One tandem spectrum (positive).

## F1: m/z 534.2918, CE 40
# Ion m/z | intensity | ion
100.0728 | 32 | 
104.1055 | 999 | C5H14NO+
104.9989 | 326 | 
106.0712 | 23 | 
106.9913 | 37 | 
113.1034 | 61 | 
115.0212 | 44 | 
115.0371 | 26 | 
119.0461 | 67 | 
120.0858 | 62 | 
121.0631 | 73 | C8H9O+
121.0989 | 34 | 
123.0890 | 31 | 
125.0007 | 41 | 
129.0960 | 59 | 
133.0835 | 59 | 
141.0971 | 57 | 
142.9335 | 38 | 
143.0126 | 171 | C7H6KN+•
149.0932 | 28 | 
151.1456 | 42 | C11H19+
159.1133 | 24 | 
161.1297 | 56 | 
163.0738 | 23 | 
163.1485 | 22 | 
164.1117 | 25 | 
166.0627 | 46 | C12H8N+
184.0708 | 104 | 
266.1012 | 27 | 
270.1214 | 28 | 
303.2656 | 27 | 
348.2448 | 38 | 
360.2001 | 32 | 
415.1959 | 28 | 
450.2584 | 26 | 
532.3124 | 25 | 
Interpretation: Likely the lipid LPC 16:0 (C24H50NO7P, [M+K]+). A better scan would help confirm this. Estimated probability 0.72. Elutes at 3.1 min.

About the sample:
Organism: Homo sapiens
Mass spectrometer: Agilent 6550 QTOF
Method: HILIC positive mode
Material: follicular fluid
Sample: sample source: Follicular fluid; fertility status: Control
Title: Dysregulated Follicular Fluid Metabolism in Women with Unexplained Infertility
